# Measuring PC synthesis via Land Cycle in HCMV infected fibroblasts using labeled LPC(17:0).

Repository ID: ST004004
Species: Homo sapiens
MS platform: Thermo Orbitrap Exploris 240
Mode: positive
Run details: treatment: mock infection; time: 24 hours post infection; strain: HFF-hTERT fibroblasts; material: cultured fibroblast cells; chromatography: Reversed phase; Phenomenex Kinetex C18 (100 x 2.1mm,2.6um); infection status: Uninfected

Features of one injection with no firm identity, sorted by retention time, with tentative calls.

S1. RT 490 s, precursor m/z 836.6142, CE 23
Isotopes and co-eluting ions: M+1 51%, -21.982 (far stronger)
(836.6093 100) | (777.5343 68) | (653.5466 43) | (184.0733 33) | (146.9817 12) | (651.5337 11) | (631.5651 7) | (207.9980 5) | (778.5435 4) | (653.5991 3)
Ion formula C46H88NNaO8P+; adduct and structure open. Class: Glycerophospholipids. Another ion of the same compound would help confirm this.
Assigned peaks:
- 146.9817 C2H5NaO4P+
- 207.9980 C3H8NNaO6P+
- 653.5991 C41H82O3P+
- 836.6093 C46H88NNaO8P+ (precursor)

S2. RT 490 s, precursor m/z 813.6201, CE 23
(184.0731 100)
Probably PC 38:3, C46H86NO8P, as [M+H]+. What was isolated is the M+1 isotope of that ion. The spectrum may be mixed.

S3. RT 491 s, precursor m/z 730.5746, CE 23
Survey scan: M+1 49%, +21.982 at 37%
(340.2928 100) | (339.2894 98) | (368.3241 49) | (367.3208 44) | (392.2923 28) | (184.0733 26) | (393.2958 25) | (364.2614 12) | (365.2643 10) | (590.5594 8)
Ion formula C41H81NO7P+; adduct and structure open.
Assigned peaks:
- 184.0733 C5H15NO4P+
- 339.2894 C21H39O3+
- 364.2614 C18H39NO4P+
- 367.3208 C23H43O3+
- 392.2923 C20H43NO4P+

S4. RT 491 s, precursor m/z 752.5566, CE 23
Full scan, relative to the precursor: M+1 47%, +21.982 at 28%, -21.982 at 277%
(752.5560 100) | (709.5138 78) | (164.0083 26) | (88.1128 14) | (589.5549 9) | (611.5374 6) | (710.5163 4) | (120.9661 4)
Likely formula C41H80NO7P ([M+Na]+, ion C41H80NNaO7P+). Class: Glycerophospholipids.
Assigned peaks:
- 88.1128 C5H14N+
- 164.0083 C2H8NNaO4P+
- 589.5549 C39H73O3+
- 611.5374 C39H72NaO3+
- 709.5138 C39H75NaO7P+ (C2H5N lost)
- 752.5560 C41H80NNaO7P+ (precursor)

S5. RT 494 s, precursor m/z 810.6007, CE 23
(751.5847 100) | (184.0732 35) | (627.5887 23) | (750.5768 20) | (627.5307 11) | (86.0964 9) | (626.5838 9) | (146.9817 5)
Best ion formula, uncertain: C46H85NO8P+. A better scan would help confirm this. The spectrum may be mixed.

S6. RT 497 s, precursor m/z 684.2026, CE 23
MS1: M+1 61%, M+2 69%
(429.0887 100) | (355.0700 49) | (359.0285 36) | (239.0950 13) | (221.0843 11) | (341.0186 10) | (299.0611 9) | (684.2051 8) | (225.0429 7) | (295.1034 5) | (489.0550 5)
Reads as siloxane background ion.

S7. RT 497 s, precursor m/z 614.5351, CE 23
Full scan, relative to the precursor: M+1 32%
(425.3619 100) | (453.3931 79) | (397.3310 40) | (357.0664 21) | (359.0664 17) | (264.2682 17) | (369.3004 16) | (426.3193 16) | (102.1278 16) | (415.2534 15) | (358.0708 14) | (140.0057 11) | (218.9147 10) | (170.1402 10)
Best ion formula, uncertain: C36H72NO6+.
Assigned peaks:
- 264.2682 C18H34N+
- 369.3004 C22H41O4+
- 397.3310 C24H45O4+
- 425.3619 C26H49O4+
- 453.3931 C28H53O4+

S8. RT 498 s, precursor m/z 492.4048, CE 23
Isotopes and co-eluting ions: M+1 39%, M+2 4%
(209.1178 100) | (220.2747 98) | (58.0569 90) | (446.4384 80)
Best ion formula, uncertain: C30H54NO4+. A better scan would help confirm this. Much of the strong signal is not assigned to this ion.

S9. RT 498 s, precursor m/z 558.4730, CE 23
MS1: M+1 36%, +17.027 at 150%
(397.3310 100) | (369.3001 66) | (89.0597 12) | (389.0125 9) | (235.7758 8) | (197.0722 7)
Best ion formula, uncertain: C32H64NO6+.
Assigned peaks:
- 369.3001 C22H41O4+
- 397.3310 C24H45O4+

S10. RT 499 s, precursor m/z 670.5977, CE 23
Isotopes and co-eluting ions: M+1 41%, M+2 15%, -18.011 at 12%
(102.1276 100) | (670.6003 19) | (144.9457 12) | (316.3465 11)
Ion formula C40H80NO6+; adduct and structure open. Class: Glycerolipids. A better scan would help confirm this.

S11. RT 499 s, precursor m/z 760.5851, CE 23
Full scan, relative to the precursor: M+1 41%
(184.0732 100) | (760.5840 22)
Likely formula C42H82NO8P ([M+H]+, ion C42H83NO8P+).
Assigned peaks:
- 184.0732 C5H15NO4P+
- 760.5840 C42H83NO8P+ (precursor)

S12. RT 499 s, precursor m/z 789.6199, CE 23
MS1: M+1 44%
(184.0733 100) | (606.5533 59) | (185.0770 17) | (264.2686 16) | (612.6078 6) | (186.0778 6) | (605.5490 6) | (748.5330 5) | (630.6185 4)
Probably PC 36:1, C44H86NO8P, as [M+H]+. What was isolated is the M+1 isotope of that ion.

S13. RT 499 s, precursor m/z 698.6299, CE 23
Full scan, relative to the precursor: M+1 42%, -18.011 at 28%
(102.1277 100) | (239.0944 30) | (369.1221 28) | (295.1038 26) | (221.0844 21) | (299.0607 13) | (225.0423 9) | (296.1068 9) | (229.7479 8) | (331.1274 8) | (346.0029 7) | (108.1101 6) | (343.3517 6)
Best ion formula, uncertain: C42H84NO6+. A better scan would help confirm this.

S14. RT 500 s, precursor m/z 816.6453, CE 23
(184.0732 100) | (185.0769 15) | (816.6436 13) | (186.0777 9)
Likely formula C46H90NO8P ([M+H]+, ion C46H91NO8P+). Class: Glycerophospholipids. A better scan would help confirm this. The spectrum may be mixed.
Assigned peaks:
- 184.0732 C5H15NO4P+
- 816.6436 C46H91NO8P+ (precursor)

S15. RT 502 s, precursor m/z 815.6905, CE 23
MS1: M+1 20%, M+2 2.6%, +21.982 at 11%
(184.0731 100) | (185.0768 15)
Probably SM 42:2;O2, C47H93N2O6P, as [M+H]+. What was isolated is the M+2 isotope of that ion.
